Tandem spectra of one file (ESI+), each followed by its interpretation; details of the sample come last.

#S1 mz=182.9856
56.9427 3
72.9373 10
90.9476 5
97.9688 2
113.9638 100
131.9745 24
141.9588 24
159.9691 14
Reads as inorganic or metal-containing ion. Estimated probability 0.80. Retention 1.1 min.

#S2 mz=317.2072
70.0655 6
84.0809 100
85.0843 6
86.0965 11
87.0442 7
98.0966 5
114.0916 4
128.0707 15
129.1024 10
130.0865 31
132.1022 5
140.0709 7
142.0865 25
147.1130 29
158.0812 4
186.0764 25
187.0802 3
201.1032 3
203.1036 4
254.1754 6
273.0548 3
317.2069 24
C15H29N2O5+; most likely C15H28N2O5 as [M+H]+. No structure assigned. Likely class: Carboxylic acids and derivatives. Estimated probability 0.78. Retention 1.1 min.
Structure candidates for C15H28N2O5 [M+H]+, most likely first: 13% 9-[[(5S)-5-amino-5-carboxypentyl]amino]-9-oxononanoic acid, NC(CCCCNC(=O)CCCCCCCC(=O)O)C(=O)O; 4% 9-[[(1S)-5-amino-1-carboxypentyl]amino]-9-oxononanoic acid, NCCCCC(NC(=O)CCCCCCCC(=O)O)C(=O)O (in silico); 83% something else
Peak assignments: 70.0655: C4H8N+; 84.0809: C5H10N+; 86.0965: C5H12N+; 87.0442: C4H7O2+; 98.0966: C6H12N+; 128.0707: C6H10NO2+; 129.1024: C6H13N2O+; 130.0865: C6H12NO2+; 132.1022: C6H14NO2+; 140.0709: C7H10NO2+; 142.0865: C7H12NO2+; 147.1130: C6H15N2O2+; 186.0764: C8H12NO4+; 203.1036: C8H15N2O4+; 254.1754: C14H24NO3+ (CH5NO2 lost); 317.2069: C15H29N2O5+ precursor

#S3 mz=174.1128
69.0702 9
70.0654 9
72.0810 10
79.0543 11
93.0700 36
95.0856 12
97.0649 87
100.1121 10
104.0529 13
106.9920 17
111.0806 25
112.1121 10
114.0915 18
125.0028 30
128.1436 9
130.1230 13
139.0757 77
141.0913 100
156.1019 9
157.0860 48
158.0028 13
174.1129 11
Ion formula C8H16NO3+; adduct and structure open. Estimated probability 0.94. Retention 1.1 min.
Peak assignments: 69.0702: C5H9+; 70.0654: C4H8N+; 72.0810: C4H10N+; 79.0543: C6H7+ (C2H9NO3 lost); 93.0700: C7H9+ (CH7NO3 lost); 95.0856: C7H11+ (CH5NO3 lost); 97.0649: C6H9O+ (C2H7NO2 lost); 100.1121: C6H14N+ (C2H2O3 lost); 111.0806: C7H11O+ (CH5NO2 lost); 112.1121: C7H14N+ (CH2O3 lost); 114.0915: C6H12NO+ (C2H4O2 lost); 130.1230: C7H16NO+ (CO2 lost); 139.0757: C8H11O2+ (H2O + NH3 lost); 156.1019: C8H14NO2+ (H2O lost); 157.0860: C8H13O3+ (NH3 lost); 174.1129: C8H16NO3+ precursor

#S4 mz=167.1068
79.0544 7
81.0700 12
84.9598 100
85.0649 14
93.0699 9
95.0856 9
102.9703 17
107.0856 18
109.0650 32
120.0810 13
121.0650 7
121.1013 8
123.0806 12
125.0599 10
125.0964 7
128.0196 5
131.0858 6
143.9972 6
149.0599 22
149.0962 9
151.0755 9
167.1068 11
Mass differences fit C3H6 to 125.0599, C2H4O2 to 107.0856. Small ions: 151.0755 C9H11O2+, 149.0962 C10H13O+, 125.0964 C8H13O+, 125.0599 C7H9O2+, 123.0806 C8H11O+, 121.1013 C9H13+, 121.0650 C8H9O+, 120.0810 C8H10N+, 109.0650 C7H9O+, 107.0856 C8H11+, 95.0856 C7H11+, 93.0699 C7H9+, 85.0649 C5H9O+, 81.0700 C6H9+, 79.0544 C6H7+. Retention 1.2 min.

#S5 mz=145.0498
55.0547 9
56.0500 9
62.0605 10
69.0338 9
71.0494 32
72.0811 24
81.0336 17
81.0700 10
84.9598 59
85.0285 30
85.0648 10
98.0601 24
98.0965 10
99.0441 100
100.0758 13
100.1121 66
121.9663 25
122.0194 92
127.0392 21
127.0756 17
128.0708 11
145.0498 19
Ion formula C6H9O4+; adduct and structure open. Some main peaks are unassigned, so the spectrum may be mixed. Retention 1.2 min.

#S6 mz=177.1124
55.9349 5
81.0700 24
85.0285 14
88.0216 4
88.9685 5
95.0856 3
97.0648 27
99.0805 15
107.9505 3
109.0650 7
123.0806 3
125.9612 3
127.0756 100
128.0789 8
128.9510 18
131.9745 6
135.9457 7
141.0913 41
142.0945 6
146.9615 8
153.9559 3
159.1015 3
C8H17O4+; most likely C8H16O4 as [M+H]+. No structure assigned. Estimated probability 0.80. Retention 1.2 min.
Structure candidates for C8H16O4 [M+H]+, most likely first: 15% methyl 2-deoxy-glucoside, COC1CC(O)C(C)C(CO)O1; 5% cladinose, COC1(C)CC(O)OC(C)C1O; 4% 5-[(1S)-1-hydroxyethyl]-4-methoxy-4-methyloxolan-2-ol, COC1(C)CC(O)OC1C(C)O; 76% something else
Peak assignments: 81.0700: C6H9+ (C2H8O4 lost); 85.0285: C4H5O2+ (C4H12O2 lost); 97.0648: C6H9O+ (C2H8O3 lost); 99.0805: C6H11O+ (C2H6O3 lost); 109.0650: C7H9O+ (CH8O3 lost); 127.0756: C7H11O2+ (CH6O2 lost); 141.0913: C8H13O2+ (2 H2O lost)

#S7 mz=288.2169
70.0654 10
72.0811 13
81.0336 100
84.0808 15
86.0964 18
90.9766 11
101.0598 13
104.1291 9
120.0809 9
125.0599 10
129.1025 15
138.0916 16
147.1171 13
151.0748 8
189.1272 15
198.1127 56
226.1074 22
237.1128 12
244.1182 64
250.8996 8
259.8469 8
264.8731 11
Tentative composition C15H30NO4+. Estimated probability 0.88. Retention 1.2 min.
Peak assignments: 70.0654: C4H8N+; 72.0811: C4H10N+; 81.0336: C5H5O+; 84.0808: C5H10N+; 86.0964: C5H12N+; 101.0598: C5H9O2+; 120.0809: C8H10N+; 125.0599: C7H9O2+; 138.0916: C8H12NO+; 147.1171: C11H15+; 151.0748: C9H11O2+; 189.1272: C13H17O+ (C2H13NO3 lost)

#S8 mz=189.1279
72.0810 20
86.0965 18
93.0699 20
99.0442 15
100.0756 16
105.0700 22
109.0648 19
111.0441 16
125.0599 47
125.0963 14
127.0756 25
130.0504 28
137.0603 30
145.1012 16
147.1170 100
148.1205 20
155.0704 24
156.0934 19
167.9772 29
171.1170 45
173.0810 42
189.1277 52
Mass differences fit H2O to 171.1170, C2H2O to 147.1170. Small ions: 171.1170 C13H15+, 147.1170 C11H15+, 145.1012 C11H13+, 109.0648 C7H9O+, 105.0700 C8H9+, 93.0699 C7H9+. Retention 1.2 min.

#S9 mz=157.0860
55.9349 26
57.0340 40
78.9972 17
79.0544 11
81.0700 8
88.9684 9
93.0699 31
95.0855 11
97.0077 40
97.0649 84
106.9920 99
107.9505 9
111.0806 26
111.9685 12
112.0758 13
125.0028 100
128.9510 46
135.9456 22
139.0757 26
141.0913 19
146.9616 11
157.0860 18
C8H13O3+; most likely C8H12O3 as [M+H]+. No structure assigned. Some main peaks are unassigned, so the spectrum may be mixed. Retention 1.2 min.

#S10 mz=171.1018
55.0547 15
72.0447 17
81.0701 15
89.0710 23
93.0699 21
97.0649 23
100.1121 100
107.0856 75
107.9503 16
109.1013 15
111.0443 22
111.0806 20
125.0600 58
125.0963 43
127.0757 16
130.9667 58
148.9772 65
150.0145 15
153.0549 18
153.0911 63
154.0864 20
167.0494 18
C9H15O3+; most likely C9H14O3 as [M+H]+. No structure assigned. Estimated probability 0.95. Retention 1.2 min.
Structure candidates for C9H14O3 [M+H]+, most likely first: 12% 4-hydroxybut-2-enyl 2-methylbut-2-enoate, CC=C(C)C(=O)OCC=CCO; 3% 3-Hexenyl pyruvate, CCC=CCCOC(=O)C(C)=O; 85% something else
Peak assignments: 55.0547: C4H7+; 81.0701: C6H9+ (C3H6O3 lost); 93.0699: C7H9+ (C2H6O3 lost); 97.0649: C6H9O+ (C3H6O2 lost); 107.0856: C8H11+ (CH2O2 + H2O lost); 109.1013: C8H13+ (CH2O3 lost); 111.0443: C6H7O2+ (C3H8O lost); 111.0806: C7H11O+ (C2H4O2 lost); 125.0600: C7H9O2+ (C2H6O lost); 125.0963: C8H13O+ (CH2O2 lost); 127.0757: C7H11O2+ (C2H4O lost); 153.0911: C9H13O2+ (H2O lost)

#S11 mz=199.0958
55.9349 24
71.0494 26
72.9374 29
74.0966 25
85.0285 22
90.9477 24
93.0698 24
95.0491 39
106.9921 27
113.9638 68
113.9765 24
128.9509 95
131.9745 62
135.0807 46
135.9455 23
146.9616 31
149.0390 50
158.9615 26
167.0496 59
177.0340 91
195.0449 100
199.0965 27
C10H15O4+; most likely C10H14O4 as [M+H]+. No structure assigned. Some main peaks are unassigned, so the spectrum may be mixed. Retention 1.2 min.

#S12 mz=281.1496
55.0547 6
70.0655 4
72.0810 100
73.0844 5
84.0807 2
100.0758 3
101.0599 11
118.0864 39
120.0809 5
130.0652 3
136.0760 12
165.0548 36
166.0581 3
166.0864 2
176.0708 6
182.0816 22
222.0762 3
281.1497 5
Likely Val-Tyr, CC(C)C(N)C(=O)NC(Cc1ccc(O)cc1)C(=O)O or a close isomer (C14H20N2O4, [M+H]+). Likely class: Carboxylic acids and derivatives. Estimated probability 0.79. Retention 1.2 min.
Structure candidates for C14H20N2O4 [M+H]+, most likely first: 79% Val-Tyr, CC(C)C(N)C(=O)NC(Cc1ccc(O)cc1)C(=O)O; 21% something else
Peak assignments: 55.0547: C4H7+; 72.0810: C4H10N+; 101.0599: C5H9O2+; 118.0864: C5H12NO2+; 120.0809: C8H10N+; 136.0760: C8H10NO+; 165.0548: C9H9O3+; 176.0708: C10H10NO2+; 182.0816: C9H12NO3+ (C5H9NO lost); 281.1497: C14H21N2O4+ precursor

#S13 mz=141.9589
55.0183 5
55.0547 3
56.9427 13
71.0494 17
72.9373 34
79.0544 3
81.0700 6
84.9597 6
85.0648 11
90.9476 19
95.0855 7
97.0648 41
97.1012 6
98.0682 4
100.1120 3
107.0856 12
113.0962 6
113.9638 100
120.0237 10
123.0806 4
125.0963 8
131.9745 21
Reads as iron adduct ion (FeC3H4NO2+). Estimated probability 0.97. Retention 1.2 min.

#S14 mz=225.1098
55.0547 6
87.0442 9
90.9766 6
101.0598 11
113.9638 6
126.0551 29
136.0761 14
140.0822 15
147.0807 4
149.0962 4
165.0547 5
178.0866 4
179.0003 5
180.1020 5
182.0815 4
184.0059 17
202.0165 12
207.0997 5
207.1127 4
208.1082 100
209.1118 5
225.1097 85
C10H18NaO4+; most likely C10H18O4 as [M+Na]+. No structure assigned. Retention 1.2 min.

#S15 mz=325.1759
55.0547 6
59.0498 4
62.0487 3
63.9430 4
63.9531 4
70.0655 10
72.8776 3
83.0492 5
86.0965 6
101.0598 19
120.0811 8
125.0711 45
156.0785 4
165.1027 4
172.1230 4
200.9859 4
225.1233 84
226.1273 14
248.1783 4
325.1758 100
Tentative composition C16H25N2O5+. This scan alone may not settle the call. Estimated probability 0.77. Retention 1.2 min.
Peak assignments: 55.0547: C4H7+; 59.0498: C3H7O+; 70.0655: C4H8N+; 83.0492: C5H7O+; 86.0965: C5H12N+; 101.0598: C5H9O2+; 120.0811: C8H10N+; 125.0711: C6H9N2O+; 165.1027: C9H13N2O+; 225.1233: C11H17N2O3+; 325.1758: C16H25N2O5+ precursor

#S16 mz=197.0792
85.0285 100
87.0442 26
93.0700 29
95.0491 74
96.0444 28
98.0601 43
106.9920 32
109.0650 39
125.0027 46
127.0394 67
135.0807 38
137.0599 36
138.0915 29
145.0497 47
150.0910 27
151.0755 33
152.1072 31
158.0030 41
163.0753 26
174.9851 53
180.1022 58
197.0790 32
Small ions: 151.0755 C9H11O2+, 145.0497 C6H9O4+, 137.0599 C8H9O2+, 135.0807 C9H11O+, 127.0394 C6H7O3+, 109.0650 C7H9O+, 95.0491 C6H7O+, 93.0700 C7H9+, 87.0442 C4H7O2+, 85.0285 C4H5O2+. Retention 1.2 min.

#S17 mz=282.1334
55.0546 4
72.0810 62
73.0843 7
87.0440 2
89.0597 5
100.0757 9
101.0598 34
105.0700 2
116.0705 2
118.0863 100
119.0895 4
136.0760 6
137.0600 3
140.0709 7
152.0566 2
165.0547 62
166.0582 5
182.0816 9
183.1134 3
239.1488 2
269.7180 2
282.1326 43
C14H20NO5+; most likely C14H19NO5 as [M+H]+. No structure assigned. Likely class: Carboxylic acids and derivatives. Estimated probability 0.87. Retention 1.3 min.
Peak assignments: 55.0546: C4H7+; 72.0810: C4H10N+; 89.0597: C4H9O2+; 100.0757: C5H10NO+; 101.0598: C5H9O2+; 118.0863: C5H12NO2+; 136.0760: C8H10NO+; 140.0709: C7H10NO2+; 165.0547: C9H9O3+; 182.0816: C9H12NO3+; 282.1326: C14H20NO5+ precursor

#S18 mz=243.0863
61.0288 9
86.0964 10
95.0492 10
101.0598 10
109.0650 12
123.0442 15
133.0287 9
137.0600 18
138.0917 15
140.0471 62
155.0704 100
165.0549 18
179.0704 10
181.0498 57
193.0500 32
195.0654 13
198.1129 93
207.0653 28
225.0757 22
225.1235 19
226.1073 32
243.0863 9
[M+H]+ of C11H14O6; a weak lead is 2,3-dihydroxy-1-(4-hydroxy-3,5-dimethoxyphenyl)propan-1-one, COc1cc(C(=O)C(O)CO)cc(OC)c1O or something close to it. Likely class: Organooxygen compounds. Estimated probability 0.51. Retention 1.3 min.
Structure candidates for C11H14O6 [M+H]+, most likely first: 42% 2,3-dihydroxy-1-(4-hydroxy-3,5-dimethoxyphenyl)propan-1-one, COc1cc(C(=O)C(O)CO)cc(OC)c1O; 58% something else
Peak assignments: 61.0288: C2H5O2+; 95.0492: C6H7O+; 101.0598: C5H9O2+; 109.0650: C7H9O+; 123.0442: C7H7O2+; 133.0287: C8H5O2+; 137.0600: C8H9O2+; 140.0471: C7H8O3+•; 155.0704: C8H11O3+ (C3H4O3 lost); 165.0549: C9H9O3+ (C2H6O3 lost); 179.0704: C10H11O3+ (CH2O2 + H2O lost); 181.0498: C9H9O4+ (C2H6O2 lost); 193.0500: C10H9O4+ (CH6O2 lost); 195.0654: C10H11O4+ (CH4O2 lost); 207.0653: C11H11O4+ (2 H2O lost); 225.0757: C11H13O5+ (H2O lost); 243.0863: C11H15O6+ precursor

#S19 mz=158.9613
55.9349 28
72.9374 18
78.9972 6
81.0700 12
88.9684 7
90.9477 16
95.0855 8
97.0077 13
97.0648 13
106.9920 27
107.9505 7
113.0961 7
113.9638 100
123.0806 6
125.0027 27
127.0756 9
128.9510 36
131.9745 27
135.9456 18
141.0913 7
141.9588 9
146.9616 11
Reads as inorganic or metal-containing ion. Estimated probability 0.80. Retention 1.3 min.

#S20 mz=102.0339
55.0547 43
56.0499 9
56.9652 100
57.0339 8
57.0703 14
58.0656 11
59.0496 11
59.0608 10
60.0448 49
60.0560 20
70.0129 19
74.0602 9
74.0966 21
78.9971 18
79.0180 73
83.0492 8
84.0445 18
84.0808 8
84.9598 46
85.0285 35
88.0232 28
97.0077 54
Unknown. Retention 1.3 min.

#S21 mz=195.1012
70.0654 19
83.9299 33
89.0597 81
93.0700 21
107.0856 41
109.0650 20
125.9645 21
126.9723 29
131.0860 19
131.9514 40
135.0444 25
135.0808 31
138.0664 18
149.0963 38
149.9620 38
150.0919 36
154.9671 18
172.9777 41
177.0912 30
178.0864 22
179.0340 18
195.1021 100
Mass differences fit H2O to 177.0912, CH2O2 to 149.0963, C2H4O2 to 135.0808, CH2O2 + H2O to 131.0860. Small ions: 150.0919 C9H12NO+, 149.0963 C10H13O+, 138.0664 C6H8N3O+, 135.0808 C9H11O+, 131.0860 C10H11+, 109.0650 C7H9O+, 107.0856 C8H11+, 93.0700 C7H9+, 89.0597 C4H9O2+, 70.0654 C4H8N+. Retention 1.4 min.

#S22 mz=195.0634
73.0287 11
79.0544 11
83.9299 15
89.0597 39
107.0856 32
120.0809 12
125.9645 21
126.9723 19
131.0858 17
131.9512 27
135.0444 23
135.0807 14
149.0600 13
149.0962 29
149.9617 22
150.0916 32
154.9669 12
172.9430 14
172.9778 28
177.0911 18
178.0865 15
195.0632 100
Small ions: 107.0856 C8H11+, 89.0597 C4H9O2+, 79.0544 C6H7+, 73.0287 C3H5O2+. Retention 1.4 min.

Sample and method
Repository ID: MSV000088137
